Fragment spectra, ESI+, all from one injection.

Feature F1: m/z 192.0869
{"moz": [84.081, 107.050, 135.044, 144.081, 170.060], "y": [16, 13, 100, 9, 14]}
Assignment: Fragments with one fitting formula: 84.081 C5H10N+. Often a marker: 84.081 (lysine or pipecolate immonium); isomers are possible. Observed at 204 s.

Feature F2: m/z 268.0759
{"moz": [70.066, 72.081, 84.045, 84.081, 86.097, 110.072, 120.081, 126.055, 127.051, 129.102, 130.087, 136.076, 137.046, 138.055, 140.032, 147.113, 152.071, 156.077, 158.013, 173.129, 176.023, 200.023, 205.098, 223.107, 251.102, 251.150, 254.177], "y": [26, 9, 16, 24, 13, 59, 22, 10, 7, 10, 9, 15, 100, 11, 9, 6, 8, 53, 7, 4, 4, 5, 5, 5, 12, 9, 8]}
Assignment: Fragments with one fitting formula: 156.077 C6H10N3O2+, 152.071 C8H10NO2+, 138.055 C7H8NO2+, 136.076 C8H10NO+, 127.051 C5H7N2O2+, 126.055 C6H8NO2+, 120.081 C8H10N+, 110.072 C5H8N3+, 86.097 C5H12N+, 84.081 C5H10N+. Often a marker: 136.076 (tyrosine immonium), 120.081 (phenylalanine immonium), 110.072 (histidine immonium); isomers are possible. Observed at 206 s.

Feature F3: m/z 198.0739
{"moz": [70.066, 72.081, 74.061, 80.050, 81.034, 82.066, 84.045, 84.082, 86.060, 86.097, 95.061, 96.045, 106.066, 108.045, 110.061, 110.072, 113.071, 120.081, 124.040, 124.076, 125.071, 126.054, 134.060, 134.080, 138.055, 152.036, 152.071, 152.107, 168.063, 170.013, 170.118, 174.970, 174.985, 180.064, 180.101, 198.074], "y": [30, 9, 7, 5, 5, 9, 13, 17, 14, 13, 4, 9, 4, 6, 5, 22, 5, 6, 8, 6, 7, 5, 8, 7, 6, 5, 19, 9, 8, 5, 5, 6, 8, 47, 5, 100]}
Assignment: Precursor loses H2O to 180.064, CH2O to 168.063. Fragments with one fitting formula: 125.071 C6H9N2O+, 124.040 C6H6NO2+, 95.061 C5H7N2+, 86.097 C5H12N+, 86.060 C4H8NO+, 82.066 C5H8N+, 74.061 C3H8NO+. Often a marker: 86.097 (leucine or isoleucine immonium); isomers are possible. Observed at 207 s.

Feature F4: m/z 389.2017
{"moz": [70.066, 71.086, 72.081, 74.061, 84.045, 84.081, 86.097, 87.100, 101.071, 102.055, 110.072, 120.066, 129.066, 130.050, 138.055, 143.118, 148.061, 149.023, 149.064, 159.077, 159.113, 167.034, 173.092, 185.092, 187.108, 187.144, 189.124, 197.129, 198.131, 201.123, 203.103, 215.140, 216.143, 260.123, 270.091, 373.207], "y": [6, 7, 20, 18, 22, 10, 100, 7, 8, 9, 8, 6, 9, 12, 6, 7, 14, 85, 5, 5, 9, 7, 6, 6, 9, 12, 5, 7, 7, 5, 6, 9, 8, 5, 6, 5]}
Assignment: Fragments with one fitting formula: 173.092 C7H13N2O3+, 148.061 C5H10NO4+, 143.118 C7H15N2O+, 138.055 C7H8NO2+, 130.050 C5H8NO3+, 129.066 C5H9N2O2+, 120.066 C4H10NO3+, 110.072 C5H8N3+, 102.055 C4H8NO2+, 101.071 C4H9N2O+, 86.097 C5H12N+, 84.081 C5H10N+, 84.045 C4H6NO+. Often a marker: 86.097 (leucine or isoleucine immonium), 84.045 (glutamate or glutamine fragment); isomers are possible. Observed at 208 s.

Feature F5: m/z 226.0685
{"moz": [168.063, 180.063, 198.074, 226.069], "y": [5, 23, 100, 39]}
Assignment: Tentative composition C8H13NNaO5+. Estimated probability 0.58. Observed at 208 s.
Peaks: 168.063 C6H11NNaO3+ loss of C2H2O2; 180.063 C7H11NNaO3+ loss of CH2O2; 198.074 C7H13NNaO4+ loss of CO; 226.069 C8H13NNaO5+ precursor
Ranked candidates for C8H13NO5 [M+Na]+: CC(C(=O)O)N1CC(O)CC1C(=O)O (0.18); something else (0.82)

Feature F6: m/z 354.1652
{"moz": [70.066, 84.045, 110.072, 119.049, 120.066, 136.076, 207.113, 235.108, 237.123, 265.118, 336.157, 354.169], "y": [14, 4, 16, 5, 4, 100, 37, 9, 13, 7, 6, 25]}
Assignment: Tentatively Tyr-Ala-Thr, CC(NC(=O)C(N)Cc1ccc(O)cc1)C(=O)NC(C(=O)O)C(C)O or a related isomer (C16H23N3O6, [M+H]+). Estimated probability 0.50. Observed at 209 s.
Peaks: 70.066 C4H8N+; 84.045 C4H6NO+; 110.072 C5H8N3+; 119.049 C8H7O+; 120.066 C4H10NO3+; 136.076 C8H10NO+; 207.113 C11H15N2O2+; 235.108 C12H15N2O3+; 237.123 C12H17N2O3+; 265.118 C13H17N2O4+ loss of C3H7NO2; 336.157 C16H22N3O5+ loss of H2O; 354.169 C16H24N3O6+ precursor

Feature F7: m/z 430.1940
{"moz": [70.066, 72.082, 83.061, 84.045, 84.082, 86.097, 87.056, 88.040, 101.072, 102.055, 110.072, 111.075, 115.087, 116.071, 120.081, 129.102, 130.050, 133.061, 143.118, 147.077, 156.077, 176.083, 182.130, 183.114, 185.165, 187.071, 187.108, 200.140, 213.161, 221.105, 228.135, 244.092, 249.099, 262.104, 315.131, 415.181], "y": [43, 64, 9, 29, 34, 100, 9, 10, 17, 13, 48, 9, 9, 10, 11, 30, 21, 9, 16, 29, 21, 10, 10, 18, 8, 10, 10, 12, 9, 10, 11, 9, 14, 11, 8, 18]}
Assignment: Fragments with one fitting formula: 156.077 C6H10N3O2+, 147.077 C5H11N2O3+, 143.118 C7H15N2O+, 130.050 C5H8NO3+, 129.102 C6H13N2O+, 120.081 C8H10N+, 116.071 C5H10NO2+, 115.087 C5H11N2O+, 110.072 C5H8N3+, 102.055 C4H8NO2+, 101.072 C4H9N2O+, 86.097 C5H12N+, 84.045 C4H6NO+. Often a marker: 110.072 (histidine immonium), 86.097 (leucine or isoleucine immonium), 84.045 (glutamate or glutamine fragment); isomers are possible. Observed at 209 s.

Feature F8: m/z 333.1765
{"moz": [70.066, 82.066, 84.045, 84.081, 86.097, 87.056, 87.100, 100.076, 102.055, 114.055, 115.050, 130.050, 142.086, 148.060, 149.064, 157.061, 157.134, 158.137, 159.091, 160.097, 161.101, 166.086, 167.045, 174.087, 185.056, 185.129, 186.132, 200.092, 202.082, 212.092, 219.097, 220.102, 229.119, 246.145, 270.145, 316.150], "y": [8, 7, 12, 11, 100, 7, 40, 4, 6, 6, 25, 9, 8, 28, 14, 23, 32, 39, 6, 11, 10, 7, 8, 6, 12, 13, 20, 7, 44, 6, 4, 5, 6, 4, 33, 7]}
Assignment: Ion C13H25N4O6+, likely [M+H]+ of C13H24N4O6; structure open. Estimated probability 0.80. Observed at 211 s.
Peaks: 70.066 C4H8N+; 82.066 C5H8N+; 84.045 C4H6NO+; 84.081 C5H10N+; 86.097 C5H12N+; 87.056 C3H7N2O+; 100.076 C5H10NO+; 102.055 C4H8NO2+; 114.055 C5H8NO2+; 115.050 C4H7N2O2+; 130.050 C5H8NO3+; 142.086 C7H12NO2+; 148.060 C5H10NO4+; 157.061 C6H9N2O3+; 157.134 C8H17N2O+; 159.091 C10H11N2+; 160.097 C7H14NO3+; 166.086 C9H12NO2+; 167.045 C7H7N2O3+; 174.087 C6H12N3O3+; 185.056 C7H9N2O4+; 185.129 C9H17N2O2+; 200.092 C9H14NO4+; 202.082 C7H12N3O4+; 212.092 C10H14NO4+; 219.097 C8H15N2O5+; 229.119 C10H17N2O4+; 246.145 C10H20N3O4+ loss of C3H5NO2; 270.145 C12H20N3O4+ loss of CH5NO2

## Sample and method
Sample origin: Streptomyces clavuligerus
Study design: Streptomyces clavuligerus wild type and strains overexpressing frr, rpsL or rpsL variants (K88E, L90K, R94G) were grown on solid media and extracted with methanol or ethyl acetate. Untargeted LC-MS/MS and molecular networking were used to find specialized metabolites, including ones from silent gene clusters.
Strain: ATCC 27064
Title: Streptomyces clavuligerus Lab
Keywords: Specialized metabolites
